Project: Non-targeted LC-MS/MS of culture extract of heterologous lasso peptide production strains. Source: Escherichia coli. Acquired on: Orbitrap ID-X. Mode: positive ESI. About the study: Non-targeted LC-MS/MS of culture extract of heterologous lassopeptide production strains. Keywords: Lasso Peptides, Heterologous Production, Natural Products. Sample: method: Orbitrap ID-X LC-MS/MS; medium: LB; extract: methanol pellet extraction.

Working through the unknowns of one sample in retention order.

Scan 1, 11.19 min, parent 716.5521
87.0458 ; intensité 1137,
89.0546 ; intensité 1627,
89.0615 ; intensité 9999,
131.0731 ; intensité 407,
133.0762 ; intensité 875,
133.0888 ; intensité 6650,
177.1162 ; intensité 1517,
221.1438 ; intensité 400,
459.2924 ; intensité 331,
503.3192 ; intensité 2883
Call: Ion formula probably C36H78NO12+. A better scan would help confirm this. Some main peaks are unassigned, so the spectrum may be mixed.

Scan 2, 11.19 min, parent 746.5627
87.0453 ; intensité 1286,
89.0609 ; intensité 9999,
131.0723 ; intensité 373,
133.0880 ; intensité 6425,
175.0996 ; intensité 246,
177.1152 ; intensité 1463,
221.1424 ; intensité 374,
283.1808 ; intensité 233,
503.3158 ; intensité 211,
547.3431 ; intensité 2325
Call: Ion formula probably C37H80NO13+.

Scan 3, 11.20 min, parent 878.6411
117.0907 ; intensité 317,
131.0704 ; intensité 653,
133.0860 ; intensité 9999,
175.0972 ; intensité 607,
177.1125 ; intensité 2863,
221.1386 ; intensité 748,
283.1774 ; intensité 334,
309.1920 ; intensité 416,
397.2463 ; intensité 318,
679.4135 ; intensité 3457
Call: Ion formula probably C43H92NO16+.
Assigned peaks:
  131.0704 = C6H11O3+
  133.0860 = C6H13O3+
  175.0972 = C8H15O4+
  177.1125 = C8H17O4+
  221.1386 = C10H21O5+
  309.1920 = C14H29O7+
  679.4135 = C30H63O16+ loss of C13H29N
Chance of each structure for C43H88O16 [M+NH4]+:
  CCCCCCCCCCCCCOCCOCCOCCOCCOCCOCCOCCOCCOCCOCCOCCOCCOCCOCCOCCO 0.32
  something else 0.68

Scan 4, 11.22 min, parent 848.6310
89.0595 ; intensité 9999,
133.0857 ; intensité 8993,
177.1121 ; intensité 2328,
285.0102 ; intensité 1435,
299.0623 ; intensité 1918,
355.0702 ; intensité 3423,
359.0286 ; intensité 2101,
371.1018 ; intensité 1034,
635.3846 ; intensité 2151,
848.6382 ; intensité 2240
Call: Likely siloxane background ion.

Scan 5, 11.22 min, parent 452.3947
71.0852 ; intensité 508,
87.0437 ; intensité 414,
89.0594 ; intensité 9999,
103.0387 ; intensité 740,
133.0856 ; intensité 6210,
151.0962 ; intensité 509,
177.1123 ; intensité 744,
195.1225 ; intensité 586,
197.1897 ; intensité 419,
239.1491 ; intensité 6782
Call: [M+NH4]+ of C24H50O6; probably CCCCCCCCCCCCCCOCCOCCOCCOCCOCCO or a near isomer. Likely class: Organooxygen compounds.
Assigned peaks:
  71.0852 = C5H11+
  87.0437 = C4H7O2+
  103.0387 = C4H7O3+
  151.0962 = C6H15O4+
  195.1225 = C8H19O5+
  197.1897 = C13H25O+
  239.1491 = C10H23O6+
Chance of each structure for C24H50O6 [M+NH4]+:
  CCCCCCCCCCCCCCOCCOCCOCCOCCOCCO 0.75
  something else 0.25

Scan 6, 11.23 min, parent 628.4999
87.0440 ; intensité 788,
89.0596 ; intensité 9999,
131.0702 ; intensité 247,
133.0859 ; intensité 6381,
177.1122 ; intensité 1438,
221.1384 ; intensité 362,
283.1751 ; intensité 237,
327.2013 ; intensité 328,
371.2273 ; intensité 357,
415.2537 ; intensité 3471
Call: [M+NH4]+ of C32H66O10; a weak lead is CCCCCCCCCCCCCCOCCOCCOCCOCCOCCOCCOCCOCCOCCO or something close to it. Likely class: Organooxygen compounds.
Assigned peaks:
  87.0440 = C4H7O2+
  89.0596 = C4H9O2+
  133.0859 = C6H13O3+
  177.1122 = C8H17O4+
  415.2537 = C18H39O10+
Chance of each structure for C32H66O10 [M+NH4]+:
  CCCCCCCCCCCCCCOCCOCCOCCOCCOCCOCCOCCOCCOCCO 0.66
  something else 0.34

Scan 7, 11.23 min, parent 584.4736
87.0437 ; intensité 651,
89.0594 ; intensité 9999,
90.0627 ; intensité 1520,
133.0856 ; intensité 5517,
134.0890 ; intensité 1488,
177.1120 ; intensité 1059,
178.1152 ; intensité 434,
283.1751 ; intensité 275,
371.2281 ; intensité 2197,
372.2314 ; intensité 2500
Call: [M+NH4]+ of C30H62O9; a weak lead is CCCCCCCCCCCCCCOCCOCCOCCOCCOCCOCCOCCOCCO or something close to it. Likely class: Organooxygen compounds.
Assigned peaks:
  87.0437 = C4H7O2+
  89.0594 = C4H9O2+
  133.0856 = C6H13O3+
  177.1120 = C8H17O4+
  371.2281 = C16H35O9+
Chance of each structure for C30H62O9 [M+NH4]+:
  CCCCCCCCCCCCCCOCCOCCOCCOCCOCCOCCOCCOCCO 0.57
  something else 0.43

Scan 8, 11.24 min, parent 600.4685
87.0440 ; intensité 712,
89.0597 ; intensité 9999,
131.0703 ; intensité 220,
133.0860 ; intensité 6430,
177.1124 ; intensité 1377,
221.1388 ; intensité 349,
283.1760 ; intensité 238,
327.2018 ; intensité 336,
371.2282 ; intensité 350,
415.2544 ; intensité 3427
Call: [M+NH4]+ of C30H62O10; probably Polidocanol, CCCCCCCCCCCCOCCOCCOCCOCCOCCOCCOCCOCCOCCO or a near isomer. Likely class: Organooxygen compounds.
Assigned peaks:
  87.0440 = C4H7O2+
  89.0597 = C4H9O2+
  133.0860 = C6H13O3+
  177.1124 = C8H17O4+
  415.2544 = C18H39O10+ loss of C12H27N
Chance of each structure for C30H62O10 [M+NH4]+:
  Polidocanol, CCCCCCCCCCCCOCCOCCOCCOCCOCCOCCOCCOCCOCCO 0.86
  something else 0.14

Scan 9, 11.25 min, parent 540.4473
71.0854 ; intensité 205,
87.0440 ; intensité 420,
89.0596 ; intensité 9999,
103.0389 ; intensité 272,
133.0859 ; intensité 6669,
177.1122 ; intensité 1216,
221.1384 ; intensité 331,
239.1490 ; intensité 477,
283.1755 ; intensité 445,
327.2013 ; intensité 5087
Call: [M+NH4]+ of C28H58O8; a weak lead is CCCCCCCCCCCCCCOCCOCCOCCOCCOCCOCCOCCO or something close to it. Likely class: Organooxygen compounds.
Assigned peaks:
  87.0440 = C4H7O2+
  239.1490 = C10H23O6+
  283.1755 = C12H27O7+
  327.2013 = C14H31O8+
Chance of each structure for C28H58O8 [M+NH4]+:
  CCCCCCCCCCCCCCOCCOCCOCCOCCOCCOCCOCCO 0.61
  something else 0.39

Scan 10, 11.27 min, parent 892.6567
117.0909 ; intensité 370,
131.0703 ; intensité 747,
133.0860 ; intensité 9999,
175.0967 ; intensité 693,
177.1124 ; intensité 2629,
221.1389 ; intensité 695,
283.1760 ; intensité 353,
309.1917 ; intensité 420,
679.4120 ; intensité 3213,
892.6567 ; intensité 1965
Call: Ion formula probably C44H94NO16+.
Assigned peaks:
  131.0703 = C6H11O3+
  133.0860 = C6H13O3+
  175.0967 = C8H15O4+
  177.1124 = C8H17O4+
  221.1389 = C10H21O5+
  309.1917 = C14H29O7+
  679.4120 = C30H63O16+
  892.6567 = C44H94NO16+ precursor
Chance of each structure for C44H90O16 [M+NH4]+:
  CCCCCCCCCCCCCCOCCOCCOCCOCCOCCOCCOCCOCCOCCOCCOCCOCCOCCOCCOCCO 0.26
  something else 0.74

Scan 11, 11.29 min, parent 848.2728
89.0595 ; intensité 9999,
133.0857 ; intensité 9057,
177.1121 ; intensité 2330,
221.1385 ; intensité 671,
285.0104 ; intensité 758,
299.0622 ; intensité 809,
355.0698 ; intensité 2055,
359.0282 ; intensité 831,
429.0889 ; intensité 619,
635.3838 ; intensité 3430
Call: Likely siloxane background ion. A better scan would help confirm this.

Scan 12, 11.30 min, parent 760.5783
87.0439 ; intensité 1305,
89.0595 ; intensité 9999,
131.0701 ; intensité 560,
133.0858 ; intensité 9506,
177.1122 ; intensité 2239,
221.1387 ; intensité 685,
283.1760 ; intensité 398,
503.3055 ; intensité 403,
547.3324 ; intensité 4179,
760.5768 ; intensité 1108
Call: C38H82NO13+; most likely C38H78O13 as [M+NH4]+. No structure assigned. Likely class: Organooxygen compounds.
Assigned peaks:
  87.0439 = C4H7O2+
  89.0595 = C4H9O2+
  131.0701 = C6H11O3+
  133.0858 = C6H13O3+
  177.1122 = C8H17O4+
  221.1387 = C10H21O5+
  503.3055 = C22H47O12+
  547.3324 = C24H51O13+
  760.5768 = C38H82NO13+ precursor
Chance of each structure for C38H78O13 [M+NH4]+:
  CCCCCCCCCCCCCCOCCOCCOCCOCCOCCOCCOCCOCCOCCOCCOCCOCCO 0.36
  CCCCCCCCCCCCC(C)OCCOCCOCCOCCOCCOCCOCCOCCOCCOCCOCCOCCO (in silico) 0.03
  something else 0.61

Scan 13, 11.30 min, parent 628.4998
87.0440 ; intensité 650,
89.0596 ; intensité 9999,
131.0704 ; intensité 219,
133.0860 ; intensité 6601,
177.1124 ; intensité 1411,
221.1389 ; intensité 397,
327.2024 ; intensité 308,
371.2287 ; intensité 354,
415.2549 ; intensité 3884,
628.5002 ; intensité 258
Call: [M+NH4]+ of C32H66O10; a weak lead is CCCCCCCCCCCCCCOCCOCCOCCOCCOCCOCCOCCOCCOCCO or something close to it. Likely class: Organooxygen compounds.
Assigned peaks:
  87.0440 = C4H7O2+
  89.0596 = C4H9O2+
  133.0860 = C6H13O3+
  177.1124 = C8H17O4+
  415.2549 = C18H39O10+
  628.5002 = C32H70NO10+ precursor
Chance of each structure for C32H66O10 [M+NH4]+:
  CCCCCCCCCCCCCCOCCOCCOCCOCCOCCOCCOCCOCCOCCO 0.66
  something else 0.34

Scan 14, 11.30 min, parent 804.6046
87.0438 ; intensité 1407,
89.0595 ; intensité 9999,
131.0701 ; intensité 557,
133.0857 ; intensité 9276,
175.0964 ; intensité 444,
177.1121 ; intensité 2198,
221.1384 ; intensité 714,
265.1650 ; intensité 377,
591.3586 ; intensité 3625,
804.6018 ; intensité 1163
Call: Ion formula probably C40H86NO14+. Likely class: Organooxygen compounds.
Assigned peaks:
  87.0438 = C4H7O2+
  89.0595 = C4H9O2+
  131.0701 = C6H11O3+
  133.0857 = C6H13O3+
  175.0964 = C8H15O4+
  177.1121 = C8H17O4+
  221.1384 = C10H21O5+
  591.3586 = C26H55O14+
  804.6018 = C40H86NO14+ precursor
Chance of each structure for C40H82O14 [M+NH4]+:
  CCCCCCCCCCCCCCOCCOCCOCCOCCOCCOCCOCCOCCOCCOCCOCCOCCOCCO 0.42
  something else 0.58

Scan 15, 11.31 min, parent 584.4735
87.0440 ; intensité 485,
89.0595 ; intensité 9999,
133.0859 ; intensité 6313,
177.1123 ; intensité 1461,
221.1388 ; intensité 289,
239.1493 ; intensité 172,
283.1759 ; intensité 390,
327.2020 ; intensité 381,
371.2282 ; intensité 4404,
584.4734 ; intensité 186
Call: [M+NH4]+ of C30H62O9; a weak lead is CCCCCCCCCCCCCCOCCOCCOCCOCCOCCOCCOCCOCCO or something close to it. Likely class: Organooxygen compounds.
Assigned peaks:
  87.0440 = C4H7O2+
  89.0595 = C4H9O2+
  133.0859 = C6H13O3+
  177.1123 = C8H17O4+
  371.2282 = C16H35O9+
  584.4734 = C30H66NO9+ precursor
Chance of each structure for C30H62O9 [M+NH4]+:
  CCCCCCCCCCCCCCOCCOCCOCCOCCOCCOCCOCCOCCO 0.60
  something else 0.40

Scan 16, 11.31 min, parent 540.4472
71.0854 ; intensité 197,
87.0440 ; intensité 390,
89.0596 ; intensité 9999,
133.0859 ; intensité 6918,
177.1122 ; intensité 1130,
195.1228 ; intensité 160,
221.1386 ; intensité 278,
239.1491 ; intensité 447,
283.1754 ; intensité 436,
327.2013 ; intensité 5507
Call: [M+NH4]+ of C28H58O8; a weak lead is CCCCCCCCCCCCCCOCCOCCOCCOCCOCCOCCOCCO or something close to it. Likely class: Organooxygen compounds.
Assigned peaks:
  239.1491 = C10H23O6+
  283.1754 = C12H27O7+
  327.2013 = C14H31O8+
Chance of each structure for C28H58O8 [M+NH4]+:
  CCCCCCCCCCCCCCOCCOCCOCCOCCOCCOCCOCCO 0.61
  something else 0.39

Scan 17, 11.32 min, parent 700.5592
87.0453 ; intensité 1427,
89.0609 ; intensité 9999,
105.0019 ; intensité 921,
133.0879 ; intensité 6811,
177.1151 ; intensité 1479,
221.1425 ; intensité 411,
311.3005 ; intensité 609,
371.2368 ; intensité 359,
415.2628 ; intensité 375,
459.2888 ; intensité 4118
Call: Ion formula probably C36H78NO11+.

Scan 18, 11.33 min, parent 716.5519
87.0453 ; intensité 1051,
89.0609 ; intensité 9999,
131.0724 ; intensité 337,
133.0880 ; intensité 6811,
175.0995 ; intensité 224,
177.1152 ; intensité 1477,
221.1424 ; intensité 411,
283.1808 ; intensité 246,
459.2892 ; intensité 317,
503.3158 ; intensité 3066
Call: Ion formula probably C36H78NO12+. A better scan would help confirm this.

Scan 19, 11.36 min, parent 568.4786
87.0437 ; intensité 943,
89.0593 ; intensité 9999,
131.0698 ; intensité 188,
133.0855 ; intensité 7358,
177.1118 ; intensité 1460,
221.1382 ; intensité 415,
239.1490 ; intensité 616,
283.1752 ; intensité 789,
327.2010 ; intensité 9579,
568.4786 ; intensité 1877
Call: C30H66NO8+; most likely C30H62O8 as [M+NH4]+. No structure assigned.
Assigned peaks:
  87.0437 = C4H7O2+
  239.1490 = C10H23O6+
  283.1752 = C12H27O7+
  327.2010 = C14H31O8+
  568.4786 = C30H66NO8+ precursor
Chance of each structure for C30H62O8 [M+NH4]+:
  CCCCCCCCCCCCCCCCOCCOCCOCCOCCOCCOCCOCCO 0.43
  CCCCCCCCC(CCCCCC)COCCOCCOCCOCCOCCOCCOCCO 0.04
  something else 0.53

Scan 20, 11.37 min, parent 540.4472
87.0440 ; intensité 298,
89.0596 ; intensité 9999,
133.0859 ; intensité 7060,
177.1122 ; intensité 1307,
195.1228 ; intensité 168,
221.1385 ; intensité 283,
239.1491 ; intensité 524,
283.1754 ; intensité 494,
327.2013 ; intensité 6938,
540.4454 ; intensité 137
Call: [M+NH4]+ of C28H58O8; a weak lead is CCCCCCCCCCCCCCOCCOCCOCCOCCOCCOCCOCCO or something close to it. Likely class: Organooxygen compounds.
Assigned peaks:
  239.1491 = C10H23O6+
  283.1754 = C12H27O7+
  327.2013 = C14H31O8+
  540.4454 = C28H62NO8+ precursor
Chance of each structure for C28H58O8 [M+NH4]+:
  CCCCCCCCCCCCCCOCCOCCOCCOCCOCCOCCOCCO 0.61
  something else 0.39

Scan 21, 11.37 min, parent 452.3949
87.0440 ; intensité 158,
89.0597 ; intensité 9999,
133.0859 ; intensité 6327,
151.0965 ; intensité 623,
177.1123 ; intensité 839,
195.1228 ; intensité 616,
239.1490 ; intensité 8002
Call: [M+NH4]+ of C24H50O6; probably CCCCCCCCCCCCCCOCCOCCOCCOCCOCCO or a near isomer. Likely class: Organooxygen compounds.
Assigned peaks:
  151.0965 = C6H15O4+
  195.1228 = C8H19O5+
  239.1490 = C10H23O6+
Chance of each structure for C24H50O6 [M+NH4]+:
  CCCCCCCCCCCCCCOCCOCCOCCOCCOCCO 0.75
  something else 0.25

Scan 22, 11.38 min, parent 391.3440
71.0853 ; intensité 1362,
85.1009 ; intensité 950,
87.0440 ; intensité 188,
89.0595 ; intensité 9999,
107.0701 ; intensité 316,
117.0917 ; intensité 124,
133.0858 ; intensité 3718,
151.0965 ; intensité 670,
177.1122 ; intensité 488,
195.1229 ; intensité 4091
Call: [M+H]+ of C22H46O5; probably 2-[2-[2-(2-tetradecoxyethoxy)ethoxy]ethoxy]ethanol, CCCCCCCCCCCCCCOCCOCCOCCOCCO or a near isomer. Likely class: Organooxygen compounds.
Assigned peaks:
  71.0853 = C5H11+
  85.1009 = C6H13+
  151.0965 = C6H15O4+
  195.1229 = C8H19O5+ loss of C14H28
Chance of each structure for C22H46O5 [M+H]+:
  2-[2-[2-(2-tetradecoxyethoxy)ethoxy]ethoxy]ethanol, CCCCCCCCCCCCCCOCCOCCOCCOCCO 0.72
  something else 0.28

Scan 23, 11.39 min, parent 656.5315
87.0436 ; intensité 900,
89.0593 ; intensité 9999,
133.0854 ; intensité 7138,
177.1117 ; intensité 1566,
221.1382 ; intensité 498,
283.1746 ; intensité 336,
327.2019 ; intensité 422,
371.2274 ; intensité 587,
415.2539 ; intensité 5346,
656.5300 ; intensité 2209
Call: C34H74NO10+; most likely C34H70O10 as [M+NH4]+. No structure assigned.
Assigned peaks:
  87.0436 = C4H7O2+
  327.2019 = C14H31O8+
  371.2274 = C16H35O9+
  415.2539 = C18H39O10+
  656.5300 = C34H74NO10+ precursor
Chance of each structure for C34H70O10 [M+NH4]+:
  CCCCCCCCCCCCCCCCOCCOCCOCCOCCOCCOCCOCCOCCOCCO 0.36
  something else 0.64

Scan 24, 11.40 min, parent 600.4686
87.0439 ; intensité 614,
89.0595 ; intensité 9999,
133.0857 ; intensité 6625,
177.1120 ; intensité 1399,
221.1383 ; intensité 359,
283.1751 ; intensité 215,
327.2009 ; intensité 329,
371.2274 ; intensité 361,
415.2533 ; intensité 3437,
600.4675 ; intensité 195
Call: [M+NH4]+ of C30H62O10; probably Polidocanol, CCCCCCCCCCCCOCCOCCOCCOCCOCCOCCOCCOCCOCCO or a near isomer. Likely class: Organooxygen compounds.
Assigned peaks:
  87.0439 = C4H7O2+
  89.0595 = C4H9O2+
  133.0857 = C6H13O3+
  177.1120 = C8H17O4+
  415.2533 = C18H39O10+ loss of C12H27N
  600.4675 = C30H66NO10+ precursor
Chance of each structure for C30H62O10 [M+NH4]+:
  Polidocanol, CCCCCCCCCCCCOCCOCCOCCOCCOCCOCCOCCOCCOCCO 0.86
  something else 0.14

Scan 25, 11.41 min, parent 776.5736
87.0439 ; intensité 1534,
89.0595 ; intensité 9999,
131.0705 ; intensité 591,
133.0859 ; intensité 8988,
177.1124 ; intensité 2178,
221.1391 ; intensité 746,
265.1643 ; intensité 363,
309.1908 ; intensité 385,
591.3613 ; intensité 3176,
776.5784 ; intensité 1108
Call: Ion formula probably C38H82NO14+. Likely class: Organooxygen compounds.
Assigned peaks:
  87.0439 = C4H7O2+
  89.0595 = C4H9O2+
  131.0705 = C6H11O3+
  133.0859 = C6H13O3+
  177.1124 = C8H17O4+
  221.1391 = C10H21O5+
  776.5784 = C38H82NO14+ precursor
Chance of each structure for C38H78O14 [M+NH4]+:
  CCCCCCCCCCCCOCCOCCOCCOCCOCCOCCOCCOCCOCCOCCOCCOCCOCCO 0.42
  something else 0.58

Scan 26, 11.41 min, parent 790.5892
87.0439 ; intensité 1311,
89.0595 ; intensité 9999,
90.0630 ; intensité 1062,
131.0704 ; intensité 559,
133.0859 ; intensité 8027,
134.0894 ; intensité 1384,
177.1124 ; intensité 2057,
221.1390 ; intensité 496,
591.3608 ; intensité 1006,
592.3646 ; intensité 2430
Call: Ion formula probably C39H84NO14+. Likely class: Organooxygen compounds.
Assigned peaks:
  87.0439 = C4H7O2+
  89.0595 = C4H9O2+
  131.0704 = C6H11O3+
  133.0859 = C6H13O3+
  177.1124 = C8H17O4+
  221.1390 = C10H21O5+
  591.3608 = C26H55O14+ loss of C13H29N
Chance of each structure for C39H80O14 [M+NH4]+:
  CCCCCCCCCCCCCOCCOCCOCCOCCOCCOCCOCCOCCOCCOCCOCCOCCOCCO 0.47
  something else 0.53

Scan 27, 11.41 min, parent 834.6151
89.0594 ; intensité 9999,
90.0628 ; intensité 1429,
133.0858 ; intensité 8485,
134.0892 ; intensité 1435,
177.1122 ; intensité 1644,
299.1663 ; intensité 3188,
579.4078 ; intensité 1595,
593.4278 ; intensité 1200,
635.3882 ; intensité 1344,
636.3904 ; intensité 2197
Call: Ion formula probably C41H88NO15+. Likely class: Organooxygen compounds.
Assigned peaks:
  89.0594 = C4H9O2+
  133.0858 = C6H13O3+
  177.1122 = C8H17O4+
  299.1663 = C22H21N+•

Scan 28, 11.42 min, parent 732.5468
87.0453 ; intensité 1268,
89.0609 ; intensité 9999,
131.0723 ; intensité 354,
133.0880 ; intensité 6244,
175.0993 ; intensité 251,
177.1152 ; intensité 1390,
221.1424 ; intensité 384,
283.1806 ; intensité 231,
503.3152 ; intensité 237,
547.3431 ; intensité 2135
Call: Ion formula probably C36H78NO13+. A better scan would help confirm this.

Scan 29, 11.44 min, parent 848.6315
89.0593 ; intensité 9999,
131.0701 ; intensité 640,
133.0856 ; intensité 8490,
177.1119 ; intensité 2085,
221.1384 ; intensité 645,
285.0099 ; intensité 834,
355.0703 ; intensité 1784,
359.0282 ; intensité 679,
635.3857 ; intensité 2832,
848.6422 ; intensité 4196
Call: Ion formula probably C42H90NO15+.
Assigned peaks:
  89.0593 = C4H9O2+
  131.0701 = C6H11O3+
  133.0856 = C6H13O3+
  177.1119 = C8H17O4+
  221.1384 = C10H21O5+
  285.0099 = C7H9O12+
  355.0703 = C8H19O15+
  635.3857 = C28H59O15+
Chance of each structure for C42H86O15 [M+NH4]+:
  CCCCCCCCCCCCCCOCCOCCOCCOCCOCCOCCOCCOCCOCCOCCOCCOCCOCCOCCO 0.46
  something else 0.54

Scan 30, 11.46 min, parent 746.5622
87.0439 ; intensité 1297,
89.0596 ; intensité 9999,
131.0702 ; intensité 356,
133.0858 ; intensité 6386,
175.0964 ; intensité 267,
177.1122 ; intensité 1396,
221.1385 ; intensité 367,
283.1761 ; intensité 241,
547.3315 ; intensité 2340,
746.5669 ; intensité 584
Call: Ion formula probably C37H80NO13+. Likely class: Organooxygen compounds.
Assigned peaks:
  87.0439 = C4H7O2+
  89.0596 = C4H9O2+
  133.0858 = C6H13O3+
  177.1122 = C8H17O4+
  547.3315 = C24H51O13+ loss of C13H29N
  746.5669 = C37H80NO13+ precursor
Chance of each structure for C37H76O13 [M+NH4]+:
  CCCCCCCCCCCCCOCCOCCOCCOCCOCCOCCOCCOCCOCCOCCOCCOCCO 0.16
  CCCCCCCCCCCC(C)OCCOCCOCCOCCOCCOCCOCCOCCOCCOCCOCCOCCO (in silico) 0.06
  something else 0.78

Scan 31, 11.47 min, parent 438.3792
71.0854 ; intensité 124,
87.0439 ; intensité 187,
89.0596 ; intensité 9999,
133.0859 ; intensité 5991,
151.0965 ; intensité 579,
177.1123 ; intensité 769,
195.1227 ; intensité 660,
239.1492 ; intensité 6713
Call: C23H52NO6+; most likely C23H48O6 as [M+NH4]+. No structure assigned. Likely class: Organooxygen compounds.
Assigned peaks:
  151.0965 = C6H15O4+
  195.1227 = C8H19O5+
  239.1492 = C10H23O6+ loss of C13H29N
Chance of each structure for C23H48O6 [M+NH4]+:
  2-[2-[2-[2-(2-tridecoxyethoxy)ethoxy]ethoxy]ethoxy]ethanol, CCCCCCCCCCCCCOCCOCCOCCOCCOCCO 0.20
  CCCCCCCCCCCC(C)OCCOCCOCCOCCOCCO (in silico) 0.11
  something else 0.69

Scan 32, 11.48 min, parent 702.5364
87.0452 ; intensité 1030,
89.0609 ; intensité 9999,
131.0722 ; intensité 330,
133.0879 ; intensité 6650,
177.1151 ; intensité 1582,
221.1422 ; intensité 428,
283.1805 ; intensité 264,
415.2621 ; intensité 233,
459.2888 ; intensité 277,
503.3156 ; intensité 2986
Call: Ion formula probably C35H76NO12+.

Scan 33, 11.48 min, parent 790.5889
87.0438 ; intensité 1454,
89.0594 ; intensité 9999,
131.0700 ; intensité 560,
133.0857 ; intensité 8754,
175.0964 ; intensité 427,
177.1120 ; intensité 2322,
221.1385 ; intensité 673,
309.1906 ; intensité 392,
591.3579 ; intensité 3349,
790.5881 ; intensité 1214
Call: C39H84NO14+; most likely C39H80O14 as [M+NH4]+. No structure assigned. Likely class: Organooxygen compounds.
Assigned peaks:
  87.0438 = C4H7O2+
  89.0594 = C4H9O2+
  131.0700 = C6H11O3+
  133.0857 = C6H13O3+
  175.0964 = C8H15O4+
  177.1120 = C8H17O4+
  221.1385 = C10H21O5+
  591.3579 = C26H55O14+ loss of C13H29N
  790.5881 = C39H84NO14+ precursor
Chance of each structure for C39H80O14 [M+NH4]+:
  CCCCCCCCCCCCCOCCOCCOCCOCCOCCOCCOCCOCCOCCOCCOCCOCCOCCO 0.30
  CCCCCCCCCCCC(C)OCCOCCOCCOCCOCCOCCOCCOCCOCCOCCOCCOCCOCCO (in silico) 0.04
  CC(C)CCCCCCCCCCOCCOCCOCCOCCOCCOCCOCCOCCOCCOCCOCCOCCOCCO 0.04
  something else 0.62

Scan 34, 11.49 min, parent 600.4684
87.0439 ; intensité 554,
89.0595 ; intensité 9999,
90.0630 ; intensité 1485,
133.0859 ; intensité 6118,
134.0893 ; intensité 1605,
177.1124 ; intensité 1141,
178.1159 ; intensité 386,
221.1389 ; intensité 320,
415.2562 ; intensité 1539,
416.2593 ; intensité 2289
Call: [M+NH4]+ of C30H62O10; probably Polidocanol, CCCCCCCCCCCCOCCOCCOCCOCCOCCOCCOCCOCCOCCO or a near isomer. Likely class: Organooxygen compounds.
Assigned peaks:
  87.0439 = C4H7O2+
  89.0595 = C4H9O2+
  133.0859 = C6H13O3+
  177.1124 = C8H17O4+
Chance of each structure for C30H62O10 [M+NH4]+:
  Polidocanol, CCCCCCCCCCCCOCCOCCOCCOCCOCCOCCOCCOCCOCCO 0.84
  something else 0.16
